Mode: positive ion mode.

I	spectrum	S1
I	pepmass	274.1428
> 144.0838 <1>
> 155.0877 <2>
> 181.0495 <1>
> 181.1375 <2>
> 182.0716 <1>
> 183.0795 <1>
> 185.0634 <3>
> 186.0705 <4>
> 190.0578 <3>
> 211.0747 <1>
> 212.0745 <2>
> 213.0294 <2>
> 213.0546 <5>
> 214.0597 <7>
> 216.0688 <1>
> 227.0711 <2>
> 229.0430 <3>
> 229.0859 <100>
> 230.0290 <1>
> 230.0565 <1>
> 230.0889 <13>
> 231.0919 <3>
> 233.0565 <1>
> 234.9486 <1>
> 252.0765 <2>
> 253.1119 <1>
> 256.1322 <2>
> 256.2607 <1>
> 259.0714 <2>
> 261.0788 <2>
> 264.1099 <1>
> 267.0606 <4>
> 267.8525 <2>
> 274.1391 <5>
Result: Ion formula probably C16H20NO3+. This scan alone may not settle the call. (p = 0.80). Elutes at 5.4 min.
Peak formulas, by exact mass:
229.0859 = C14H13O3+ loss of C2H7N
274.1391 = precursor

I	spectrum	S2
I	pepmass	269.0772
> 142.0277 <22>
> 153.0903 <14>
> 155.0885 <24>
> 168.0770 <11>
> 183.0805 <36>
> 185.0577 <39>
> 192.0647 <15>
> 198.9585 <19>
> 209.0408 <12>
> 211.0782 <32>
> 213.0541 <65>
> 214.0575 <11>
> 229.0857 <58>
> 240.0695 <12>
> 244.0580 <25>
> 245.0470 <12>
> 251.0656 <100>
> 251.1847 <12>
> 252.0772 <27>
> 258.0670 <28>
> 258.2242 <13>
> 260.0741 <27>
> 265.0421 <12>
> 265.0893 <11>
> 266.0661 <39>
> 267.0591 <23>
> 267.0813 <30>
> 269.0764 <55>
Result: Ion formula probably C14H14NaO4+. This scan alone may not settle the call. Elutes at 5.4 min.

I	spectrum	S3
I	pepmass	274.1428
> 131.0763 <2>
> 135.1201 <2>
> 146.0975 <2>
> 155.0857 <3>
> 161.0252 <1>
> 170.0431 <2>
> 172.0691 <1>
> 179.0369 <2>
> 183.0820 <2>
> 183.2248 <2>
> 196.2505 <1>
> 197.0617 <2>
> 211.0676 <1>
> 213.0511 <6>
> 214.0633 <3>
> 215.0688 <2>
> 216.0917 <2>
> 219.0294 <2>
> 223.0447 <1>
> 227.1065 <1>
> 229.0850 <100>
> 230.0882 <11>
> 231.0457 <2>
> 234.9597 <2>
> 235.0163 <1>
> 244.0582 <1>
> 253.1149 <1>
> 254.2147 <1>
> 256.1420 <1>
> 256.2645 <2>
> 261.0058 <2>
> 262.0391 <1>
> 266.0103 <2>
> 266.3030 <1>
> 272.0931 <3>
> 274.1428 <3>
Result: Ion formula probably C16H20NO3+. This scan alone may not settle the call. (p = 0.80). Elutes at 5.4 min.
Peak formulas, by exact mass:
229.0850 = C14H13O3+ loss of C2H7N
274.1428 = precursor

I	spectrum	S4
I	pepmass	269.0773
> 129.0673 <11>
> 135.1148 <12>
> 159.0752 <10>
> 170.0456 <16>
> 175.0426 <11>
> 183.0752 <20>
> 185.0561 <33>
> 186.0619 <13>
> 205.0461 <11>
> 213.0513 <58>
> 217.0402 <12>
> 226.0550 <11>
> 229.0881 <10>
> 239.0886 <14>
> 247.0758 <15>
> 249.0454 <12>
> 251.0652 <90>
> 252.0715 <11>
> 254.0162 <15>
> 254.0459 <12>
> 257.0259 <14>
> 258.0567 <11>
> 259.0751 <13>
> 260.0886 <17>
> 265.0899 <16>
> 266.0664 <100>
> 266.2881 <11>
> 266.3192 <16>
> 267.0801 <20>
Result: Ion formula probably C14H14NaO4+. This scan alone may not settle the call. Some main peaks are unassigned, so the spectrum may be mixed. Elutes at 5.4 min.

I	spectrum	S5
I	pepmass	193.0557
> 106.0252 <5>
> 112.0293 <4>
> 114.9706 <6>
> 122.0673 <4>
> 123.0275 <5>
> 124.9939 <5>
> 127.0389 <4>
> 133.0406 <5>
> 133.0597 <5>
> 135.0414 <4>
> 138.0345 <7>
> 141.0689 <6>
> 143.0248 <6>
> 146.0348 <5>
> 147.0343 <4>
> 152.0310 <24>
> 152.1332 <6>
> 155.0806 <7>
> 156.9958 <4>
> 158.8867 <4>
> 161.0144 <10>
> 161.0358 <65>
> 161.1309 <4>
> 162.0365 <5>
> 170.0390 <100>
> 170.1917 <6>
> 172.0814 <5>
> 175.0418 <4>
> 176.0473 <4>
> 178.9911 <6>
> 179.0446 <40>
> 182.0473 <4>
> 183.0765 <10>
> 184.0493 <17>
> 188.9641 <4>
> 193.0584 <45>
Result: Reads as calcium adduct ion (CaC6H17O2S+). (p = 0.65). Elutes at 5.4 min.

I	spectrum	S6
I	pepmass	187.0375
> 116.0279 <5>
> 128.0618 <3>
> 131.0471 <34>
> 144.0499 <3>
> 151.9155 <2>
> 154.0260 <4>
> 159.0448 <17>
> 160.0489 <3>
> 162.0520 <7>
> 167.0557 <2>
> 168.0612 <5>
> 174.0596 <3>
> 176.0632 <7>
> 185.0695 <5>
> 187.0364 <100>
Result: Composition C11H7O3+; not identified further. This scan alone may not settle the call. Elutes at 5.5 min.

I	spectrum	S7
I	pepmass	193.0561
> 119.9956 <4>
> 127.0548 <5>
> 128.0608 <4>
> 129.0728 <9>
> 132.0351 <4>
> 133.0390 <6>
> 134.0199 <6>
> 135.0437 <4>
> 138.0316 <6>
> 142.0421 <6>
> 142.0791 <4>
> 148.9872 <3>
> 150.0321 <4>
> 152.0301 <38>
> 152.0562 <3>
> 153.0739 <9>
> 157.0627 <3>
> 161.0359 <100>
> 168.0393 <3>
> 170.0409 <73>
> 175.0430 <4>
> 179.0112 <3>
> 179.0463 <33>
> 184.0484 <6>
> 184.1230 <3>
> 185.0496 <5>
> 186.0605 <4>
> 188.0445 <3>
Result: Reads as calcium adduct ion (CaC6H17O2S+). (p = 0.59). Elutes at 5.5 min.

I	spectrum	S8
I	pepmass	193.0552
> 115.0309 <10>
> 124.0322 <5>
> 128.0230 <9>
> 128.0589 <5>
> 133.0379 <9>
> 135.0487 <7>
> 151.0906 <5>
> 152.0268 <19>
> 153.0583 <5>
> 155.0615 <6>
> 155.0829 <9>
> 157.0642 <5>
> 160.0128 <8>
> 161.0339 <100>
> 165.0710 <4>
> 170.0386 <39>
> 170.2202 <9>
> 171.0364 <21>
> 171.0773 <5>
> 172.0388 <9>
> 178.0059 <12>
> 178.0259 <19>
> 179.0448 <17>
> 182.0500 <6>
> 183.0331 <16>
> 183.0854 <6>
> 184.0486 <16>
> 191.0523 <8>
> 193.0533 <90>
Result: Reads as calcium adduct ion (CaC6H17O2S+). (p = 0.59). Elutes at 5.5 min.

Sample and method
Sample origin: Citrus sinensis
Instrument: maXis 4G
Preparation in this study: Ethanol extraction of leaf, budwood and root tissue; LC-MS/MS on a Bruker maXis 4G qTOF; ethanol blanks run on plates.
Health: Survivor
Genotype: rootstock Sour Orange
Disease rating: 2.5
Extract: ethanol
Material: Roots
Setting: orchard grove
Strain: Parson Brown scion
Study: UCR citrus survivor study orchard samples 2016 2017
